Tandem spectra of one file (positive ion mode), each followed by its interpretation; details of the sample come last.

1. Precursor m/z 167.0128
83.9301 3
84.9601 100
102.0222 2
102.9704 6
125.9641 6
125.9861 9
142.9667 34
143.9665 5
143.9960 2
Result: Likely inorganic or metal-containing ion. tR 3244 s.

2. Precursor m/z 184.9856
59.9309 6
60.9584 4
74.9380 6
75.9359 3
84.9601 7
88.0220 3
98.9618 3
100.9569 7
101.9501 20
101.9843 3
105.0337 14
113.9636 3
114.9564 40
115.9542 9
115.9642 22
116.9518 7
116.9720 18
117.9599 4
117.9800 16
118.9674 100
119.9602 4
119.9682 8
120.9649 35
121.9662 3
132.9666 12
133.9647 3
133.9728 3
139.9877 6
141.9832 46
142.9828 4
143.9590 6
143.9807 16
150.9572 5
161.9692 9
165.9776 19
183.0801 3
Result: Likely inorganic or metal-containing ion. tR 3244 s.

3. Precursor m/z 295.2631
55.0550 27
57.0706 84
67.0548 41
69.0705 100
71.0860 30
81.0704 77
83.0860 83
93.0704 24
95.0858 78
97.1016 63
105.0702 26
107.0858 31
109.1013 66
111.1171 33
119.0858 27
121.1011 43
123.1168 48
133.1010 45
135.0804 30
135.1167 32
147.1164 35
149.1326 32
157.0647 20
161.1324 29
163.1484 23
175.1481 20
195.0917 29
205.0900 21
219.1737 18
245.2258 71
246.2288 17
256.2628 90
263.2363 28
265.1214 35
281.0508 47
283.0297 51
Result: Tentatively the lipid FA 18:1;O methyl ester (C19H36O3, [M+H-H2O]+). tR 3243 s.
Fragment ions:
55.0550: C4H7+
57.0706: C4H9+
67.0548: C5H7+
69.0705: C5H9+
71.0860: C5H11+
81.0704: C6H9+
83.0860: C6H11+
93.0704: C7H9+
95.0858: C7H11+
97.1016: C7H13+
105.0702: C8H9+
107.0858: C8H11+
109.1013: C8H13+
111.1171: C8H15+
119.0858: C9H11+
121.1011: C9H13+
123.1168: C9H15+
133.1010: C10H13+
135.0804: C9H11O+
135.1167: C10H15+
147.1164: C11H15+
149.1326: C11H17+
161.1324: C12H17+
163.1484: C12H19+
245.2258: C18H29+
263.2363: C18H31O+

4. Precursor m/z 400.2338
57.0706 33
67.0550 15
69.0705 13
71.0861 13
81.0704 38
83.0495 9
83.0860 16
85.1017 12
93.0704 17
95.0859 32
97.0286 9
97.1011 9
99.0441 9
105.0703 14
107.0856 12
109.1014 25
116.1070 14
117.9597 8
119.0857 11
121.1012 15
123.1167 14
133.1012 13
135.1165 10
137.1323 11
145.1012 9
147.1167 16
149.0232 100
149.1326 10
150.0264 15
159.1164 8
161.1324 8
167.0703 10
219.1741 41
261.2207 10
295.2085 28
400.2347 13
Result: Small ions: 161.1324 C12H17+, 149.1326 C11H17+, 149.0232 C8H5O3+, 147.1167 C11H15+, 145.1012 C11H13+, 137.1323 C10H17+, 135.1165 C10H15+, 133.1012 C10H13+, 123.1167 C9H15+, 121.1012 C9H13+, 119.0857 C9H11+, 116.1070 C6H14NO+, 109.1014 C8H13+, 107.0856 C8H11+, 105.0703 C8H9+, 99.0441 C5H7O2+, 97.1011 C7H13+, 97.0286 C5H5O2+, 95.0859 C7H11+, 93.0704 C7H9+, 85.1017 C6H13+, 83.0860 C6H11+, 83.0495 C5H7O+, 81.0704 C6H9+. Commonly read as 149.0232 (phthalate), though other structures fit. tR 3241 s.

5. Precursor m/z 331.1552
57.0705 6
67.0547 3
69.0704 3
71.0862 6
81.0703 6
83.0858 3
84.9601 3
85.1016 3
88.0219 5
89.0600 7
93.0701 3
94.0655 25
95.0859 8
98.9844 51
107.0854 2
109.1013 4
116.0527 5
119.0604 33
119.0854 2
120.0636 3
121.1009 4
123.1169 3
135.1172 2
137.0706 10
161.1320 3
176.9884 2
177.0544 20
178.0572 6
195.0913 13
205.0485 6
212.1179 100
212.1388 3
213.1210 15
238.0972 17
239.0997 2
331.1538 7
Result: Best ion formula, uncertain: C20H19N4O+. Class: Benzene and substituted derivatives. tR 3244 s.
Fragment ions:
57.0705: C4H9+
71.0862: C5H11+
81.0703: C6H9+
94.0655: C6H8N+
95.0859: C7H11+
119.0604: C7H7N2+
137.0706: C7H9N2O+
195.0913: C13H11N2+
212.1179: C13H14N3+
238.0972: C14H12N3O+
331.1538: C20H19N4O+ precursor
Possible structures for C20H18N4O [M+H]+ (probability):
1-(N,N'-diphenylcarbamimidoyl)-3-phenylurea, O=C(NC(=Nc1ccccc1)Nc1ccccc1)Nc1ccccc1 0.34
not listed 0.66

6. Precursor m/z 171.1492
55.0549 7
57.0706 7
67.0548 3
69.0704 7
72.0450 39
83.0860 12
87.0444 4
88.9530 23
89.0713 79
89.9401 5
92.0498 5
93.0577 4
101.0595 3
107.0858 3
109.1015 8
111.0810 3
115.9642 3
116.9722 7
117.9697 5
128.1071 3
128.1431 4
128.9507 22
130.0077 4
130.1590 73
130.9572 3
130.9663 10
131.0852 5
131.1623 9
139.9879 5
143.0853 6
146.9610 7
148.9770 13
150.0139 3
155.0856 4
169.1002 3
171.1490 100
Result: Likely formula C9H18N2O ([M+H]+, ion C9H19N2O+). tR 3242 s.

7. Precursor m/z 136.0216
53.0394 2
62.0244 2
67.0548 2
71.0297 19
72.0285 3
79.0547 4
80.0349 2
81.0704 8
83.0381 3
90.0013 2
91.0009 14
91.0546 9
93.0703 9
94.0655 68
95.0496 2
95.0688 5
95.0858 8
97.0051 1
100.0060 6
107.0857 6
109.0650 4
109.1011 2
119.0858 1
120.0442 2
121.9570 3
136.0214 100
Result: Best ion formula, uncertain: C7H6NS+. The call may need more than this one scan. Much of the strong signal is not assigned to this ion. tR 3245 s.

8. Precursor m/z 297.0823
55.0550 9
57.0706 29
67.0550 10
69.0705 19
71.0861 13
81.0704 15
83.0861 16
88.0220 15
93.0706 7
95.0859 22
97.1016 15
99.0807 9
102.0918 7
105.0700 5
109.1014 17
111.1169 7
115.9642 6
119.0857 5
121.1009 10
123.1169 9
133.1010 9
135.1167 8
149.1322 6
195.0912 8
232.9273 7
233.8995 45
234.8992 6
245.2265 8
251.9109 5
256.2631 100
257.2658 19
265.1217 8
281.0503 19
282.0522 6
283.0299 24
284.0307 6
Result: Small ions: 95.0859 C7H11+, 83.0861 C6H11+, 81.0704 C6H9+. tR 3242 s.

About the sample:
Organism: Nelumbo nucifera
MS platform: Q Exactive
Study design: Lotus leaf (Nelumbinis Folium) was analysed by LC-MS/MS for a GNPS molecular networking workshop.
Sample: method: Q Exactive; material: leaf
Title: Workshop molecular network
